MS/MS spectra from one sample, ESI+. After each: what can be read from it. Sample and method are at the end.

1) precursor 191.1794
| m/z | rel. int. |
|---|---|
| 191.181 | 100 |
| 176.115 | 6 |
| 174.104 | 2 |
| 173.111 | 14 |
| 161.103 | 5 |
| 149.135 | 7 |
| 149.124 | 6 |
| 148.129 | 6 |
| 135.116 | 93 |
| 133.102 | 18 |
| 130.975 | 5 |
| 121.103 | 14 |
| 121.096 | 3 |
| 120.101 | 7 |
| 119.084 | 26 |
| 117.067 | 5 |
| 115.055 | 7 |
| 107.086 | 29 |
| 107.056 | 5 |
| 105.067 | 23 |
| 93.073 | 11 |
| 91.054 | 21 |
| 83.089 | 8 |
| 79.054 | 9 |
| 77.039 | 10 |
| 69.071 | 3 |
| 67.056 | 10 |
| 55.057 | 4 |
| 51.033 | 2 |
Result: Composition C14H23+; not identified further. A better scan would help confirm this. Estimated probability 0.98. RT 52 s.
Peak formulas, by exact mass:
  77.039 C6H5+
  79.054 C6H7+
  91.054 C7H7+
  107.086 C8H11+ (loss of C6H12)
  119.084 C9H11+ (loss of C5H12)
  133.102 C10H13+ (loss of C4H10)
  135.116 C10H15+ (loss of C4H8)
  191.181 C14H23+ precursor

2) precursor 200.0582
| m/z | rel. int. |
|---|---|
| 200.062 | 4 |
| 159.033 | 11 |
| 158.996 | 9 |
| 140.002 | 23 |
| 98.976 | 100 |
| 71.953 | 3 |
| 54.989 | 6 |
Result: Likely calcium adduct ion: CaC7H14NO3+. Estimated probability 0.58. RT 60 s.

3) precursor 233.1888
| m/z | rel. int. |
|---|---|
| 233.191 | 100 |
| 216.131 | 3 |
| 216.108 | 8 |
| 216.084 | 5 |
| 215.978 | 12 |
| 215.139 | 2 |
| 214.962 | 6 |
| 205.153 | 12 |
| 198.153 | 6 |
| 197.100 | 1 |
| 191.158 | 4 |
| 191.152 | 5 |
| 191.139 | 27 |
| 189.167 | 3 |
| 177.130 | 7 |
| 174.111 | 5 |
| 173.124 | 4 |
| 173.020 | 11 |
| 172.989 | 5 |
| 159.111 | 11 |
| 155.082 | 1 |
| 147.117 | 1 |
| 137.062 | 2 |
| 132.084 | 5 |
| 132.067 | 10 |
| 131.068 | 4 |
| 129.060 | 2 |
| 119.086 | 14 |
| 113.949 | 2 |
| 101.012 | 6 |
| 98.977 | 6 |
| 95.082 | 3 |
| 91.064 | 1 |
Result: Composition C16H25O+; not identified further. A better scan would help confirm this. RT 61 s.

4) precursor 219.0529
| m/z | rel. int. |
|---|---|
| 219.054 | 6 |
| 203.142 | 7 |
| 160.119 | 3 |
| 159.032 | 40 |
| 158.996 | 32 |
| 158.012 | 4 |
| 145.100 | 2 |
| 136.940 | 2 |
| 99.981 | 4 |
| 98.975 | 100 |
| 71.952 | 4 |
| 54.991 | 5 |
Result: Losses from the precursor: C2H4O2 to 159.032. Formula candidates: C8H12ClN2O3+ 0.10. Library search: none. RT 60 s.

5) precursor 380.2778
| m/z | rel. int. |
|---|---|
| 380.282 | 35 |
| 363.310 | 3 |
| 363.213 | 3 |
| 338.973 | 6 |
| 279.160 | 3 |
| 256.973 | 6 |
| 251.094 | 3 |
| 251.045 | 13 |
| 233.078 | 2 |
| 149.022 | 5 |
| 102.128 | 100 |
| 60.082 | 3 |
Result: Likely the lipid CAR 13:0 (C20H39NO4, [M+Na]+). This ion alone may not settle the call. Estimated probability 0.84. RT 51 s.
Peak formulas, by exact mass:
  102.128 C6H16N+

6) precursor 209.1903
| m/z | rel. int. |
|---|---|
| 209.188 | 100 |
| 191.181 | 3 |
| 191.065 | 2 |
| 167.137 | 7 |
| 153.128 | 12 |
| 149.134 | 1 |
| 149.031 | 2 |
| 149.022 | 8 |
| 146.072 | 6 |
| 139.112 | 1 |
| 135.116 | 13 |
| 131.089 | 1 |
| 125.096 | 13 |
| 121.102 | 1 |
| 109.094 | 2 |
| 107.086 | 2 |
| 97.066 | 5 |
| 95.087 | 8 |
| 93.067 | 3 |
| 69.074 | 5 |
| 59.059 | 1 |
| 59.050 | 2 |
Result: Composition C14H25O+; not identified further. A better scan would help confirm this. RT 53 s.

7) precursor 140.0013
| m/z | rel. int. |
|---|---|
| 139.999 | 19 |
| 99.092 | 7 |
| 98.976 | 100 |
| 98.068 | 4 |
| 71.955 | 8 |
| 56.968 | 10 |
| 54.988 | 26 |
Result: Likely inorganic or metal-containing ion. Estimated probability 0.80. RT 52 s.

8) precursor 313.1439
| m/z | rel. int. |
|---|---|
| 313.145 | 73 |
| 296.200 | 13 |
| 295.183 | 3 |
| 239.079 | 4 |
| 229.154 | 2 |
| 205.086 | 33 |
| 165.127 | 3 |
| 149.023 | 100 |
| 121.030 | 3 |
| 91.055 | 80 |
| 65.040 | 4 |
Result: [M+H]+ of C19H20O4; probably Benzyl butyl phthalate, CCCCOC(=O)c1ccccc1C(=O)OCc1ccccc1 or a near isomer. Estimated probability 0.71. RT 53 s.
Peak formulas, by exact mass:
  91.055 C7H7+
  149.023 C8H5O3+
  205.086 C12H13O3+
  313.145 C19H21O4+ precursor
Structure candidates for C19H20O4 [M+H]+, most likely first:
  Benzyl butyl phthalate, CCCCOC(=O)c1ccccc1C(=O)OCc1ccccc1, p=0.71
  something else, p=0.29

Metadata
Sample origin: Mus musculus
Sample metadata: run type: standard; material: lipid standards; strain: C57BL/6
Project: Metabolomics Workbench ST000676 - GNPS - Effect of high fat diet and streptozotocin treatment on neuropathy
